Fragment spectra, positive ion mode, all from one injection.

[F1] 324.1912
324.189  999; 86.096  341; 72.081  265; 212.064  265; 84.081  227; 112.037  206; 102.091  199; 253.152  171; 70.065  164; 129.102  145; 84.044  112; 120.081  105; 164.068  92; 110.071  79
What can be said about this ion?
Assigned ions: 86.096 C5H12N+, 72.081 C4H10N+. Ion formula probably C14H27N3NaO4+. Confidence 0.57. Retention time: 0.8 min.

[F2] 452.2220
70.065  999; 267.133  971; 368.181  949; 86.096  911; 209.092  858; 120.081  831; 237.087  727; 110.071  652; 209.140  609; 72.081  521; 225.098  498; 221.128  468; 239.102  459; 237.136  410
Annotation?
Fragments with one fitting formula: 86.096 C5H12N+, 72.081 C4H10N+, 70.065 C4H8N+. Often a marker: 86.096 (leucine or isoleucine immonium), 70.065 (proline immonium); isomers are possible. No confident formula. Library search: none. Retention time: 0.8 min.

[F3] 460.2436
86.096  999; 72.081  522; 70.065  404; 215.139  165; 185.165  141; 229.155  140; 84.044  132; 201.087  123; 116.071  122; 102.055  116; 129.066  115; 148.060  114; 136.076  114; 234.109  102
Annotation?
Fragments with one fitting formula: 86.096 C5H12N+, 72.081 C4H10N+, 70.065 C4H8N+. Often a marker: 86.096 (leucine or isoleucine immonium), 70.065 (proline immonium); isomers are possible. Formula candidates: C24H34N3O6+ (100% of fragment height). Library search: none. Retention time: 0.8 min.

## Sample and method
Organism: Mus musculus
Acquired on: Q Exactive
Preparation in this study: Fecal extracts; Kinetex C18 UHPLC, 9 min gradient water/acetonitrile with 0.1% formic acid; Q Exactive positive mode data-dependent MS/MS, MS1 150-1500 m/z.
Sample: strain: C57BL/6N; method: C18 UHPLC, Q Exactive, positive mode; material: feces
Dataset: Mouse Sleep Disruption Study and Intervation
